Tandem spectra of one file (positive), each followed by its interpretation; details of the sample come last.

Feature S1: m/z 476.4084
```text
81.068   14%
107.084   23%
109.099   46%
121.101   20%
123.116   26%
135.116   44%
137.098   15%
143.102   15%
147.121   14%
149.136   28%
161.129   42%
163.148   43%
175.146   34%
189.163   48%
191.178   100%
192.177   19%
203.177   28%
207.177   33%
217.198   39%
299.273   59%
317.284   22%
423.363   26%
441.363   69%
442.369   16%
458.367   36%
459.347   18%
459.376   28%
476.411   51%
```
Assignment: Tentative composition C30H54NO3+. Elutes at 11.7 min.

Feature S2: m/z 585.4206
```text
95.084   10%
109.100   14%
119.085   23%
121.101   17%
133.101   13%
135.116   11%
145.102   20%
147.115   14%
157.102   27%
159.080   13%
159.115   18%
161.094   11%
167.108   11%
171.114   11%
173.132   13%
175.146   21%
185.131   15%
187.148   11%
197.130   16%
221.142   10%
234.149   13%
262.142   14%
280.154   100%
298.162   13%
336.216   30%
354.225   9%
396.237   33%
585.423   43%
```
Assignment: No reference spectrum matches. No formula scored well. Fragments with one fitting formula: 173.132 C13H17+, 119.085 C9H11+, 109.100 C8H13+. Elutes at 11.8 min.

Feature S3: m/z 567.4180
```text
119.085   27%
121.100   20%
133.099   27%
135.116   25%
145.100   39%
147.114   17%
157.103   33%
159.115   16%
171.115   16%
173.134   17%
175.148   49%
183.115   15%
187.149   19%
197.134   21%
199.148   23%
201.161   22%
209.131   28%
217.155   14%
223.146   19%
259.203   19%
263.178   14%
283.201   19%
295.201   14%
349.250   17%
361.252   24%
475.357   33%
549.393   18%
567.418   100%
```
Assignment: C40H55O2+; most likely C40H54O2 as [M+H]+. No structure assigned. Elutes at 11.8 min.

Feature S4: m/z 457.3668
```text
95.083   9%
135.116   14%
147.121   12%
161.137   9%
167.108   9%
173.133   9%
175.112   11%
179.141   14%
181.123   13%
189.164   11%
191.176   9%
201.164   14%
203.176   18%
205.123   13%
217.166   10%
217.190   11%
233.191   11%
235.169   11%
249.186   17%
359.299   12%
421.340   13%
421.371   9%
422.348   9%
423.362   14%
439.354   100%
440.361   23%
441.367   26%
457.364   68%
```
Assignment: Ion formula C30H49O3+; adduct and structure open. Elutes at 11.8 min.

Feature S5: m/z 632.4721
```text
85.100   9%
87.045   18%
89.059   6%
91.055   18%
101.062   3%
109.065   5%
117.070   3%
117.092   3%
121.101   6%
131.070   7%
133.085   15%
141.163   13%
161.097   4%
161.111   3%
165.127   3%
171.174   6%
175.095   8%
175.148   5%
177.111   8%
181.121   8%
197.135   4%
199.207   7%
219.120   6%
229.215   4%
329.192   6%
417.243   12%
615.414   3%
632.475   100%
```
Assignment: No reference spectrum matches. No formula scored well. Fragments with one fitting formula: 171.174 C11H23O+, 165.127 C11H17O+, 141.163 C10H21+, 117.070 C9H9+, 109.065 C7H9O+, 91.055 C7H7+, 89.059 C4H9O2+. Possible markers: 91.055 (benzyl or tropylium), 89.059 (polyethylene glycol unit). Elutes at 11.8 min.

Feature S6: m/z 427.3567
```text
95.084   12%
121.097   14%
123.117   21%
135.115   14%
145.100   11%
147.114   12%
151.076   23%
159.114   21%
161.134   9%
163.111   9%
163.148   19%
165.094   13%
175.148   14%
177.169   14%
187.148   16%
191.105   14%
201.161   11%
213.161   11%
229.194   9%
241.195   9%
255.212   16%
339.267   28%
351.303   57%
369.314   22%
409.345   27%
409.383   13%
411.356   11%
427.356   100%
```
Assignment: Ion formula C29H47O2+; adduct and structure open. Elutes at 11.9 min.

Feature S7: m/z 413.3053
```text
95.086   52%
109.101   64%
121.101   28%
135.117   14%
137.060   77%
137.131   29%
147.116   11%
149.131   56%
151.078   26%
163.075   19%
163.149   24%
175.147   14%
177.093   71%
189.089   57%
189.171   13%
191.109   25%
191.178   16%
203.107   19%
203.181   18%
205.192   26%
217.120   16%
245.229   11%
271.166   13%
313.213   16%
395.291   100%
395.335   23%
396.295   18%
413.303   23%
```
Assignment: Tentative composition C27H41O3+. A better scan would help confirm this. Elutes at 11.9 min.

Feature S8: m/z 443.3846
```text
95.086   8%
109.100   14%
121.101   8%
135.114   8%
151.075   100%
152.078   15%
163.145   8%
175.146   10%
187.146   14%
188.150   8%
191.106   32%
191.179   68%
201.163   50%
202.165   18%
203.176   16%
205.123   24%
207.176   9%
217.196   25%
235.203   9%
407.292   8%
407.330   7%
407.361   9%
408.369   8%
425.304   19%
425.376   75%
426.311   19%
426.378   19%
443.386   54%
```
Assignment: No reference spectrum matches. No formula scored well. Fragments with one fitting formula: 151.075 C9H11O2+, 95.086 C7H11+. Elutes at 11.9 min.

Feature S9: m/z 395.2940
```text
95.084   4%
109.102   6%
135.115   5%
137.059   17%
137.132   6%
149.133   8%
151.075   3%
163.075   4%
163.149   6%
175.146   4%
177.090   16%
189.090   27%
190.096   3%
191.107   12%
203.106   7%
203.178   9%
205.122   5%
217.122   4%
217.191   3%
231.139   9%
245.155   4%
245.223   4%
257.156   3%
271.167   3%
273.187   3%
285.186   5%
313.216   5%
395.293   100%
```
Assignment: Tentative composition C27H39O2+. Another ion of the same compound would help confirm this. Confidence 0.78. Elutes at 11.9 min.
Fragment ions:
- 109.102 C8H13+
- 137.059 C8H9O2+
- 137.132 C10H17+
- 151.075 C9H11O2+
- 163.075 C10H11O2+
- 163.149 C12H19+
- 177.090 C11H13O2+
- 189.090 C12H13O2+
- 203.106 C13H15O2+
- 203.178 C15H23+
- 205.122 C13H17O2+
- 217.122 C14H17O2+
- 313.216 C21H29O2+ (C6H10 lost)
- 395.293 C27H39O2+ (precursor)

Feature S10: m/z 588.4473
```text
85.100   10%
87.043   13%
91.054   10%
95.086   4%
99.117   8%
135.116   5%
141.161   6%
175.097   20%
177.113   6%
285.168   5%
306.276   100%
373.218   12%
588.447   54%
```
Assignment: Tentative composition C32H62NO8+. This spectrum alone may not be enough to confirm it. Elutes at 12.0 min.

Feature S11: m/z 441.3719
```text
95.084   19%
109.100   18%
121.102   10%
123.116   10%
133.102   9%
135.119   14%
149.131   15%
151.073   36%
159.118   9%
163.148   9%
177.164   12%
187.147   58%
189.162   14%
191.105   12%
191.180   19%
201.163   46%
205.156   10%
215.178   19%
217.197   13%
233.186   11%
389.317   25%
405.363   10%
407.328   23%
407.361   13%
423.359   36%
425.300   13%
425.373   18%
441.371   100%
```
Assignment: Ion formula C30H49O2+; adduct and structure open. Elutes at 12.0 min.

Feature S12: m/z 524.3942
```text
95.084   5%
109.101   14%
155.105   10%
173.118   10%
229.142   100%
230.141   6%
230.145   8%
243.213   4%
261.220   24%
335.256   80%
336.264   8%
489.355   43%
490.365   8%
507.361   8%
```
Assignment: Tentative composition C30H54NO6+. Elutes at 12.0 min.
Fragment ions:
- 109.101 C8H13+
- 229.142 C12H21O4+
- 261.220 C18H29O+
- 335.256 C21H35O3+
- 489.355 C30H49O5+ (H2O + NH3 lost)

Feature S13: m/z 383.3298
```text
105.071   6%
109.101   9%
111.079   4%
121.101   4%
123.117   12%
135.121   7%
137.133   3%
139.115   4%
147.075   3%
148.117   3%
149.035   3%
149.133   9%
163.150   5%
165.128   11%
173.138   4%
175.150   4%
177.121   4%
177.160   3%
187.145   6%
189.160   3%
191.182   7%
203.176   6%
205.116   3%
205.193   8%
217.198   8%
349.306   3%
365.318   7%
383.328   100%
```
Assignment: Ion formula C27H43O+; adduct and structure open. Elutes at 12.0 min.

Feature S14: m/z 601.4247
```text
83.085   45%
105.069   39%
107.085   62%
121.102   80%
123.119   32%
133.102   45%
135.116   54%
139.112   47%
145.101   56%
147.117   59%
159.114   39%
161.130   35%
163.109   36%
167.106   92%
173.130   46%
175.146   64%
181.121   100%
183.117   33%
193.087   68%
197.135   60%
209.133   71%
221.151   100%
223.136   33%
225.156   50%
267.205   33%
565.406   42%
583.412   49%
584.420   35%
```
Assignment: Ion formula C40H57O4+; adduct and structure open. Elutes at 12.0 min.

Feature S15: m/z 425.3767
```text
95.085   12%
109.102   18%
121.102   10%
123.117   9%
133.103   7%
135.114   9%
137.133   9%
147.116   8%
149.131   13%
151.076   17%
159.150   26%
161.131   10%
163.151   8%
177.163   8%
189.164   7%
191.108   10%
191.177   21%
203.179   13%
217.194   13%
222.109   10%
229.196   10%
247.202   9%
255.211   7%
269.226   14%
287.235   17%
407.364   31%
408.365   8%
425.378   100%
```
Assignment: Ion formula C30H49O+; adduct and structure open. Elutes at 12.1 min.

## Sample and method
Organism: Euphorbia hirta
MS platform: Maxis II q-TOF
Preparation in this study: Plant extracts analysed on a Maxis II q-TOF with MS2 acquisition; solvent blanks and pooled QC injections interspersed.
Dataset: Various plant parts
Tags: Euphorbia, LC-MS
